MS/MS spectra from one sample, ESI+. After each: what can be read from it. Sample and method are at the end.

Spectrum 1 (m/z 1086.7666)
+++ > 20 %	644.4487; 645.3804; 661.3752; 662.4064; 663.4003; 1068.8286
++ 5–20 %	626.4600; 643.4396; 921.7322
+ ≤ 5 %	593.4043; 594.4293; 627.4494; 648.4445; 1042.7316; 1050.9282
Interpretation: Ion formula probably C70H104NO8+. Another ion of the same compound would help confirm this. tR 16.1 min.
Peak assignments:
- 921.7322: C62H97O5+ loss of C8H7NO3
- 663.4003: C44H55O5+
- 661.3752: C43H51NO5+•
- 645.3804: C43H51NO4+•
- 644.4487: C38H62NO7+
- 643.4396: C38H61NO7+•
- 626.4600: C35H64NO8+

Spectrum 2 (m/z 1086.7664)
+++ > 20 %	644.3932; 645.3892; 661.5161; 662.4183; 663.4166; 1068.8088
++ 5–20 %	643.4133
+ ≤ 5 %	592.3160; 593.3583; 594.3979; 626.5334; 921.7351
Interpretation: Ion formula probably C70H104NO8+. Another ion of the same compound would help confirm this. tR 15.9 min.
Peak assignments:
- 662.4183: C44H56NO4+
- 661.5161: C44H69O4+
- 645.3892: C44H53O4+
- 644.3932: C40H54NO6+
- 643.4133: C45H55O3+
- 626.5334: C37H72NO6+

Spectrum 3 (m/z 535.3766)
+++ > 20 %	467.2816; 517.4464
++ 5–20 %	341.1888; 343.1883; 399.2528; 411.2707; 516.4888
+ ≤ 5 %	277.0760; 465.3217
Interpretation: Ion formula probably C35H51O4+. A better scan would help confirm this. Some main peaks are unassigned, so the spectrum may be mixed. tR 16.0 min.

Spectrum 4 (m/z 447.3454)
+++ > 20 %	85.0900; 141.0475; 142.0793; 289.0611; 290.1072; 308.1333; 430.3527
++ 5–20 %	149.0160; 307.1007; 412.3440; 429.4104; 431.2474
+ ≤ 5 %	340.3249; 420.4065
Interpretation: Ion formula C28H47O4+; adduct and structure open. A better scan would help confirm this. Some main peaks are unassigned, so the spectrum may be mixed. tR 16.0 min.

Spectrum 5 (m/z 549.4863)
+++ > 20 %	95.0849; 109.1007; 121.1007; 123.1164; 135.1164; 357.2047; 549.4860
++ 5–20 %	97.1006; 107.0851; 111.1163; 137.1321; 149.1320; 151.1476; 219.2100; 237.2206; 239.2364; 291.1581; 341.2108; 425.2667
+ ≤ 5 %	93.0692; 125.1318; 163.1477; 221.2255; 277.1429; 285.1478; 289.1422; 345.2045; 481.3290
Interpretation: Ion C35H65O4+, likely [M+H-H2O]+ of C35H66O5; structure open. A better scan would help confirm this. tR 15.8 min.
Peak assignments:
- 549.4860: precursor
- 239.2364: C16H31O+
- 237.2206: C16H29O+
- 221.2255: C16H29+
- 219.2100: C16H27+
- 163.1477: C12H19+
- 151.1476: C11H19+
- 149.1320: C11H17+
- 137.1321: C10H17+
- 135.1164: C10H15+
- 125.1318: C9H17+
- 123.1164: C9H15+
- 121.1007: C9H13+
- 111.1163: C8H15+
- 109.1007: C8H13+
- 107.0851: C8H11+
- 97.1006: C7H13+
- 95.0849: C7H11+
- 93.0692: C7H9+

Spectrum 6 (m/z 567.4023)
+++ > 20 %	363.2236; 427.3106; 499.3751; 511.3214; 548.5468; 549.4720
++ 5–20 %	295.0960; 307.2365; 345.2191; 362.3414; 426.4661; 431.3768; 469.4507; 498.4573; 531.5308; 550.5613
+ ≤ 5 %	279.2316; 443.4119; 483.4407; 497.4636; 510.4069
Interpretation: Ion formula probably C36H55O5+. A better scan would help confirm this. Some main peaks are unassigned, so the spectrum may be mixed. tR 16.0 min.

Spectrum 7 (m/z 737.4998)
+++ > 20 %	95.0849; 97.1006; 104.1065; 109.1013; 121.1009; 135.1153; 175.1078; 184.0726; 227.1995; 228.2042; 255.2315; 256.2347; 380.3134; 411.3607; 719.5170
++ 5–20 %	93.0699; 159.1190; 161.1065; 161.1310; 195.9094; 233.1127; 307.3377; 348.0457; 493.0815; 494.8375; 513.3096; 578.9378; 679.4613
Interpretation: Low-mass fragments fit 161.1065 C10H13N2+, 121.1009 C9H13+, 109.1013 C8H13+, 104.1065 C5H14NO+, 97.1006 C7H13+, 95.0849 C7H11+, 93.0699 C7H9+. tR 16.1 min.

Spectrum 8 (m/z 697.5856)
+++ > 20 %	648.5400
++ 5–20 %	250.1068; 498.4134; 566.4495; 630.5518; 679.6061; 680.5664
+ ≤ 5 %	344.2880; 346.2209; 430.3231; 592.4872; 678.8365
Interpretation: Reads as inorganic or metal-containing ion. A better scan would help confirm this. tR 16.0 min.

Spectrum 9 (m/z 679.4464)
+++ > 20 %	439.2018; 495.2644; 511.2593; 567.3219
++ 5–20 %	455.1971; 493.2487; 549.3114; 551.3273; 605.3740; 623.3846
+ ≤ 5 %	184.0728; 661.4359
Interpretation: Ion formula probably C42H64O5P+. tR 16.1 min.
Peak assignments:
- 661.4359: C42H62O4P+ loss of H2O
- 623.3846: C38H56O5P+ loss of C4H8
- 605.3740: C38H54O4P+ loss of C4H10O
- 567.3219: C34H48O5P+ loss of C8H16
- 551.3273: C34H48O4P+ loss of C8H16O
- 549.3114: C34H46O4P+ loss of C8H18O
- 511.2593: C30H40O5P+ loss of C12H24
- 495.2644: C30H40O4P+ loss of C12H24O
- 493.2487: C30H38O4P+ loss of C12H26O
- 455.1971: C26H32O5P+
- 439.2018: C26H32O4P+
Structure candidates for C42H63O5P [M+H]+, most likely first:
- CC(C)(C)c1ccc(OP(=O)(Oc2ccc(C(C)(C)C)cc2C(C)(C)C)Oc2ccc(C(C)(C)CO)cc2C(C)(C)C)c(C(C)(C)C)c1 (in silico) (14%)
- something else (86%)

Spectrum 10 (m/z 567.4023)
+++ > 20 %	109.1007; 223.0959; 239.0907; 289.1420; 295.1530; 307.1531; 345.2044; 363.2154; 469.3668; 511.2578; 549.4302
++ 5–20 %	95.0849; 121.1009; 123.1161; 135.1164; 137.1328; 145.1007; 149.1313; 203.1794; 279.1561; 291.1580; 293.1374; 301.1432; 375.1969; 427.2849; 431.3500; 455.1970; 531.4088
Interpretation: Tentatively Furoadhyperforin B, CCC(C)C(=O)C12C(=O)C3=C(OC(C(C)(C)O)C3)C(CC=C(C)C)(CC(CC=C(C)C)C1(C)CCC=C(C)C)C2=O or a related isomer (C36H54O5, [M+H]+). Likely class: Prenol lipids. tR 16.0 min.
Peak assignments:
- 469.3668: C31H49O3+ loss of C5H6O2
- 431.3500: C28H47O3+ loss of C8H8O2
- 363.2154: C21H31O5+
- 345.2044: C21H29O4+
- 307.1531: C17H23O5+
- 301.1432: C18H21O4+
- 295.1530: C16H23O5+
- 293.1374: C16H21O5+
- 291.1580: C17H23O4+
- 289.1420: C17H21O4+
- 239.0907: C12H15O5+
- 223.0959: C12H15O4+
- 203.1794: C15H23+
- 149.1313: C11H17+
- 145.1007: C11H13+
- 137.1328: C10H17+
- 135.1164: C10H15+
- 123.1161: C9H15+
- 121.1009: C9H13+
- 109.1007: C8H13+
- 95.0849: C7H11+

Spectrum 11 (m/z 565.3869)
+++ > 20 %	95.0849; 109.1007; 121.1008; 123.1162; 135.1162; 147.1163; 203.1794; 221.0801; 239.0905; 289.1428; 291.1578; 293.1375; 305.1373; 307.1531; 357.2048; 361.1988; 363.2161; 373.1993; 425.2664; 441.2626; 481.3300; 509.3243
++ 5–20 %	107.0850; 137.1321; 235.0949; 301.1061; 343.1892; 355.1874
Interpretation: Ion C36H53O5+, likely [M+H]+ of C36H52O5; structure open. Likely class: Prenol lipids. tR 15.9 min.
Peak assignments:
- 509.3243: C32H45O5+ loss of C4H8
- 481.3300: C31H45O4+ loss of C5H8O
- 441.2626: C27H37O5+ loss of C9H16
- 425.2664: C27H37O4+ loss of C9H16O
- 373.1993: C22H29O5+ loss of C14H24
- 363.2161: C21H31O5+
- 361.1988: C21H29O5+
- 357.2048: C22H29O4+
- 343.1892: C21H27O4+
- 307.1531: C17H23O5+
- 305.1373: C17H21O5+
- 301.1061: C17H17O5+
- 293.1375: C16H21O5+
- 291.1578: C17H23O4+
- 289.1428: C17H21O4+
- 239.0905: C12H15O5+
- 235.0949: C13H15O4+
- 221.0801: C12H13O4+
- 203.1794: C15H23+
- 147.1163: C11H15+
- 137.1321: C10H17+
- 135.1162: C10H15+
- 123.1162: C9H15+
- 121.1008: C9H13+
- 109.1007: C8H13+
- 107.0850: C8H11+
- 95.0849: C7H11+
Structure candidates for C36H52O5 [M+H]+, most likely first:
- CCC(C)C(=O)C12C(=O)C3=C(OC(C)(C)C4OC34)C(CC=C(C)C)(CC(CC=C(C)C)C1(C)CCC=C(C)C)C2=O (in silico) (11%)
- C=C(C)C=CCC1(C)C(CC=C(C)C)CC2(CC=C(C)C)C(=O)C3=C(OC(C(C)(C)O)C3)C1(C(=O)C(C)CC)C2=O (in silico) (3%)
- something else (86%)

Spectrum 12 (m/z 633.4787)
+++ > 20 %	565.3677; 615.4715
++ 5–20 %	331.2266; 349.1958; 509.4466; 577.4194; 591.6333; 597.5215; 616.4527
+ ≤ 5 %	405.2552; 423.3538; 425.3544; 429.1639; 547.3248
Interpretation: Tentative formulas, best first: C35H66N2NaO6+ (60% of fragment height). tR 15.9 min.

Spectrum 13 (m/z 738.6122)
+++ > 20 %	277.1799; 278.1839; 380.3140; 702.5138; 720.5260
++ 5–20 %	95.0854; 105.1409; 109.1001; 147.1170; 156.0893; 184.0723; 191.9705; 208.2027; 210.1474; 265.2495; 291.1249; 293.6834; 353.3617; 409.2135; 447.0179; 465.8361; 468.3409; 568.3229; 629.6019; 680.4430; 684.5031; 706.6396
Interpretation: Low-mass fragments fit 147.1170 C11H15+, 109.1001 C8H13+, 95.0854 C7H11+. tR 15.9 min.

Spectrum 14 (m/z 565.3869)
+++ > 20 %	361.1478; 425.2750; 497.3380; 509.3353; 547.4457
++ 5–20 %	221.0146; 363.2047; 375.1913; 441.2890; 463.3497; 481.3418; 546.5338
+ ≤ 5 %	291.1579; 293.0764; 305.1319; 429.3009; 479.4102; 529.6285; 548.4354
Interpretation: Ion formula probably C36H53O5+. A better scan would help confirm this. Some main peaks are unassigned, so the spectrum may be mixed. tR 15.9 min.

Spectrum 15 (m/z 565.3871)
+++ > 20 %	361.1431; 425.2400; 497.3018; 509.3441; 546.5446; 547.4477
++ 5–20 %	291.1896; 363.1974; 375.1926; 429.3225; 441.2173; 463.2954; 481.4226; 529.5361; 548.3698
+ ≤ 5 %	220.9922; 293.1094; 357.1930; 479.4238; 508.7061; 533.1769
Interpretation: Ion formula probably C36H53O5+. A better scan would help confirm this. Some main peaks are unassigned, so the spectrum may be mixed. tR 15.8 min.

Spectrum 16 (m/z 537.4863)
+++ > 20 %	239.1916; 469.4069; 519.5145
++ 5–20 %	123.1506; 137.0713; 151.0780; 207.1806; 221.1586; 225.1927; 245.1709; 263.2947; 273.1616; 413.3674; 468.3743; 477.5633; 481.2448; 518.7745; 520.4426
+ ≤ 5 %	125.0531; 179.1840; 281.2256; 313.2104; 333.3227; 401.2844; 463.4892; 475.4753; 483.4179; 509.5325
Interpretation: Ion formula C34H65O4+; adduct and structure open. A better scan would help confirm this. tR 16.1 min.

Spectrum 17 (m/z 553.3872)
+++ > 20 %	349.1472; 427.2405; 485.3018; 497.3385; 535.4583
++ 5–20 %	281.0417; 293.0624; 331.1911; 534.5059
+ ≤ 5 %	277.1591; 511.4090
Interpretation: Ion formula probably C35H53O5+. A better scan would help confirm this. Some main peaks are unassigned, so the spectrum may be mixed. tR 16.0 min.

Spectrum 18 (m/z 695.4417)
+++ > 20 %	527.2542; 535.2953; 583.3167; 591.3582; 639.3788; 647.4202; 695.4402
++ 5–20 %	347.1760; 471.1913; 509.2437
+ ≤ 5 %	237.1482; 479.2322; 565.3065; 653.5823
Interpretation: Precursor loses C4H8 to 639.3788. Tentative formulas, best first: C42H64O6P+ (95% of fragment height). tR 16.1 min.

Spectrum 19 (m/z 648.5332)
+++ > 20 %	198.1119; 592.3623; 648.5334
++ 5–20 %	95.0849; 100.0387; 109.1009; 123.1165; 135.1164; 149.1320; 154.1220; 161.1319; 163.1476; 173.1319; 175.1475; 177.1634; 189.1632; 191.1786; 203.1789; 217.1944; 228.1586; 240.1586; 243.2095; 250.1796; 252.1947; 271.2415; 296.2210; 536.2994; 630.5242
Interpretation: Precursor loses H2O to 630.5242. Low-mass fragments fit 173.1319 C13H17+, 163.1476 C12H19+, 161.1319 C12H17+, 154.1220 C9H16NO+, 149.1320 C11H17+, 135.1164 C10H15+, 123.1165 C9H15+, 109.1009 C8H13+, 100.0387 C4H6NO2+, 95.0849 C7H11+. tR 16.0 min.

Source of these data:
Source given for the study: soil microbial community
Mass spectrometer: LTQ Orbitrap Velos Pro
Run details: time: 90 min after wet-up; material: arid grassland soil; treatment: rewetting with water to 19% gravimetric water; method: LC-MS/MS positive mode, reversed-phase lipidomics
Dataset: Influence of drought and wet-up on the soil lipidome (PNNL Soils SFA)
